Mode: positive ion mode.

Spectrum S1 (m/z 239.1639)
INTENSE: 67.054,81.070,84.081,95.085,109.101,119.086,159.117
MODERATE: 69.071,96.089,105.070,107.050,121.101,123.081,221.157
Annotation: Small ions: 119.086 C9H11+, 109.101 C8H13+, 107.050 C7H7O+, 105.070 C8H9+, 95.085 C7H11+, 81.070 C6H9+, 69.071 C5H9+, 67.054 C5H7+. Eluted at 3.0 min.

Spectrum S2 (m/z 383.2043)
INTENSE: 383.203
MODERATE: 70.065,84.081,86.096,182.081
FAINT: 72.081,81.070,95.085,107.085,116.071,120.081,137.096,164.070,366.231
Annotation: Small ions: 120.081 C8H10N+, 116.071 C5H10NO2+, 107.085 C8H11+, 95.085 C7H11+, 86.096 C5H12N+, 84.081 C5H10N+, 81.070 C6H9+, 72.081 C4H10N+, 70.065 C4H8N+. Eluted at 3.0 min.

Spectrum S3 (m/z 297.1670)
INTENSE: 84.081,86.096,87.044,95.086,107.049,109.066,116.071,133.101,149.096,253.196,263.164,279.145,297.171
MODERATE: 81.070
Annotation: Small ions: 133.101 C10H13+, 116.071 C5H10NO2+, 109.066 C7H9O+, 95.086 C7H11+, 87.044 C4H7O2+, 86.096 C5H12N+, 84.081 C5H10N+, 81.070 C6H9+. Eluted at 3.0 min.

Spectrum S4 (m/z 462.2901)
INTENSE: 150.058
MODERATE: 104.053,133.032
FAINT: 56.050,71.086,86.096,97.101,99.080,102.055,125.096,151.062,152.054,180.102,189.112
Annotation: Best ion formula, uncertain: C23H44NO6S+. (p = 0.72). Eluted at 3.0 min.
Peaks: m/z 189.112 C9H17O4+; m/z 180.102 C10H14NO2+; m/z 150.058 C5H12NO2S+; m/z 133.032 C5H9O2S+; m/z 125.096 C8H13O+; m/z 104.053 C4H10NS+; m/z 102.055 C4H8NO2+; m/z 97.101 C7H13+; m/z 86.096 C5H12N+; m/z 56.050 C3H6N+

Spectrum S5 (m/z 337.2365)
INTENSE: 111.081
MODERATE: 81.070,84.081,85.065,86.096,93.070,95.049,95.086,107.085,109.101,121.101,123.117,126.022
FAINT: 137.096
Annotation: Small ions: 123.117 C9H15+, 109.101 C8H13+, 107.085 C8H11+, 95.086 C7H11+, 93.070 C7H9+, 86.096 C5H12N+, 84.081 C5H10N+, 81.070 C6H9+. Eluted at 3.0 min.

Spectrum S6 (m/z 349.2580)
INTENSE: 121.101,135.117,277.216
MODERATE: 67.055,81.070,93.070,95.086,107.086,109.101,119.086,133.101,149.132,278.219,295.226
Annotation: Losses from the precursor: 3 H2O to 295.226. Small ions: 149.132 C11H17+, 135.117 C10H15+, 133.101 C10H13+, 119.086 C9H11+, 109.101 C8H13+, 107.086 C8H11+, 95.086 C7H11+, 93.070 C7H9+, 81.070 C6H9+, 67.055 C5H7+. Eluted at 3.0 min.

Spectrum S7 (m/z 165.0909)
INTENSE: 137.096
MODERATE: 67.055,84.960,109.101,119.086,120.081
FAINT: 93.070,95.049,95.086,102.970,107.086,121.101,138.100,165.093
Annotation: Losses from the precursor: CO to 137.096, CH2O2 to 119.086. Small ions: 120.081 C8H10N+, 119.086 C9H11+, 109.101 C8H13+, 107.086 C8H11+, 95.086 C7H11+, 93.070 C7H9+, 67.055 C5H7+. Eluted at 3.0 min.

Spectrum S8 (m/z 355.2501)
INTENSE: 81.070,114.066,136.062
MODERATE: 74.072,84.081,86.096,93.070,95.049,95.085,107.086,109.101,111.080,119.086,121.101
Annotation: Candidate ion formulas, none certain: C19H36N2O2P+ 0.28. Small ions: 119.086 C9H11+, 109.101 C8H13+, 107.086 C8H11+, 95.085 C7H11+, 93.070 C7H9+, 86.096 C5H12N+, 84.081 C5H10N+, 81.070 C6H9+, 74.072 C2H8N3+. Eluted at 3.0 min.

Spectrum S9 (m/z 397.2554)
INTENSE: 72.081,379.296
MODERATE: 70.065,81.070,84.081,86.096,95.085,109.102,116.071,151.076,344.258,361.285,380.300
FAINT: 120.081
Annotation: Small ions: 120.081 C8H10N+, 116.071 C5H10NO2+, 109.102 C8H13+, 95.085 C7H11+, 86.096 C5H12N+, 84.081 C5H10N+, 81.070 C6H9+, 72.081 C4H10N+, 70.065 C4H8N+. Eluted at 3.0 min.

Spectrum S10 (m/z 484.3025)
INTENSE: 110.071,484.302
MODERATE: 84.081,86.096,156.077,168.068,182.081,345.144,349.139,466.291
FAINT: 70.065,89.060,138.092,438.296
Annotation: Likely formula C24H41N3O7 ([M+H]+, ion C24H42N3O7+). Likely class: Carboxylic acids and derivatives. A better scan would help confirm this. (p = 0.73). Eluted at 3.1 min.
Peaks: m/z 484.302 precursor; m/z 466.291 C24H40N3O6+; m/z 438.296 C23H40N3O5+; m/z 182.081 C9H12NO3+; m/z 156.077 C6H10N3O2+; m/z 138.092 C8H12NO+; m/z 110.071 C5H8N3+; m/z 86.096 C5H12N+; m/z 84.081 C5H10N+; m/z 70.065 C4H8N+

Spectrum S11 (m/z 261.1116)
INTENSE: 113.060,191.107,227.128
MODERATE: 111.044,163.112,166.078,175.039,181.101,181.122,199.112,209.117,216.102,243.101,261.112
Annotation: Likely formula C15H16O4 ([M+H]+, ion C15H17O4+). (p = 0.88). Eluted at 3.1 min.
Peaks: m/z 261.112 precursor; m/z 243.101 C15H15O3+; m/z 199.112 C14H15O+; m/z 191.107 C12H15O2+; m/z 181.101 C14H13+; m/z 175.039 C10H7O3+; m/z 163.112 C11H15O+; m/z 113.060 C6H9O2+; m/z 111.044 C6H7O2+

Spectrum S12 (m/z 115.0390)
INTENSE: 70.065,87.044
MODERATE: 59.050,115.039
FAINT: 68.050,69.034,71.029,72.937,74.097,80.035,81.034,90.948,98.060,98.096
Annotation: Losses from the precursor: CO to 87.044. Small ions: 87.044 C4H7O2+, 59.050 C3H7O+. Eluted at 3.1 min.

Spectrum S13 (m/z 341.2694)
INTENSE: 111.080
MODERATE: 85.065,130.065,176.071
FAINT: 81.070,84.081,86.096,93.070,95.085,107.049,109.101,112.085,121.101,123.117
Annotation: Likely formula C20H36O4 ([M+H]+, ion C20H37O4+). (p = 0.77). Eluted at 3.1 min.
Peaks: m/z 123.117 C9H15+; m/z 111.080 C7H11O+; m/z 109.101 C8H13+; m/z 107.049 C7H7O+; m/z 95.085 C7H11+; m/z 93.070 C7H9+; m/z 85.065 C5H9O+; m/z 81.070 C6H9+

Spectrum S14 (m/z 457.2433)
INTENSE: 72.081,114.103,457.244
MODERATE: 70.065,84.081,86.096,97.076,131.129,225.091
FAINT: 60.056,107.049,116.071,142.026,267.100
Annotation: Candidate ion formulas, none certain: C24H33N4O5+ 0.33. Small ions: 131.129 C5H15N4+, 116.071 C5H10NO2+, 97.076 C5H9N2+, 86.096 C5H12N+, 84.081 C5H10N+, 72.081 C4H10N+, 70.065 C4H8N+. Eluted at 3.1 min.

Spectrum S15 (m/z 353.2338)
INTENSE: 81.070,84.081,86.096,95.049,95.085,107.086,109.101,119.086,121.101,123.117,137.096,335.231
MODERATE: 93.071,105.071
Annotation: Candidate ion formulas, none certain: C21H29N4O+ 0.11. Small ions: 123.117 C9H15+, 119.086 C9H11+, 109.101 C8H13+, 107.086 C8H11+, 105.071 C8H9+, 95.085 C7H11+, 93.071 C7H9+, 86.096 C5H12N+, 84.081 C5H10N+, 81.070 C6H9+. Eluted at 3.1 min.

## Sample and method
Organism or sample type: Mus musculus
MS platform: Q-Exactive
Preparation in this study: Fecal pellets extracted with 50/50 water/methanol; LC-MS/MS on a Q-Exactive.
Cage: 10
Material: feces
Dose: 4 weeks
Treatment: intermittent hypoxia (IHH)
Genotype: LDLR knockout
Medium: high-fat diet
Time: collection 1
Setting: In chamber
Extract: 50/50 water/methanol
Latitude and longitude as deposited: 32.84 N, 117.26 W
Title: Mouse Fecal Metabolites
MassIVE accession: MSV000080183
